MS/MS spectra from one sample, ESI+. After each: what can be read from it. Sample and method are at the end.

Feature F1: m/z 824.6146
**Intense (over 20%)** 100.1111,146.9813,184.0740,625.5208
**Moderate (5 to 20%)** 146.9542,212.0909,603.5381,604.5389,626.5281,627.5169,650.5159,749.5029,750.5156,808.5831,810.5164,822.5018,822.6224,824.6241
Best ion formula, uncertain: C47H87NO8P+. RT = 12.1 min.
Fragment ions: 100.1111 C6H14N+ | 212.0909 C10H14NO4+ | 603.5381 C39H71O4+ | 604.5389 C35H75NO4P+ | 650.5159 C35H73NO7P+ | 808.5831 C46H83NO8P+ | 824.6241 C47H87NO8P+ precursor

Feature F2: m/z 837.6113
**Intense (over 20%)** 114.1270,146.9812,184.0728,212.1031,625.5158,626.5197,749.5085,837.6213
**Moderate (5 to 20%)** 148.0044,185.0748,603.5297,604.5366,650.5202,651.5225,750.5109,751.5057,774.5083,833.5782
Best ion formula, uncertain: C47H86N2O8P+. This ion alone may not settle the call. Estimated probability 0.62. RT = 12.1 min.
Fragment ions: 114.1270 C7H16N+ | 184.0728 C5H15NO4P+ | 212.1031 C7H19NO4P+ | 749.5085 C43H74O8P+ | 750.5109 C42H73NO8P+ | 751.5057 C41H72N2O8P+

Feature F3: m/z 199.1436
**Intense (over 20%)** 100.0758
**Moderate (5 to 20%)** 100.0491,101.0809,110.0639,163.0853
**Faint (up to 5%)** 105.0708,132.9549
The ion at 100.0758 would be the monomer if this is a proton-bound dimer. Ranked ion formulas (unconfirmed): C10H19N2O2+ (46% of fragment height). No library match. RT = 13.4 min

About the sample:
Source given for the study: animalia
Instrument: maXis
Preparation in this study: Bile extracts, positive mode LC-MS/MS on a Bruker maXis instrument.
Method: positive mode LC-MS/MS, maXis
Material: bile
Data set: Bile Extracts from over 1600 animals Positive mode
Keywords: Bile Acids, Animals, Bile Salts
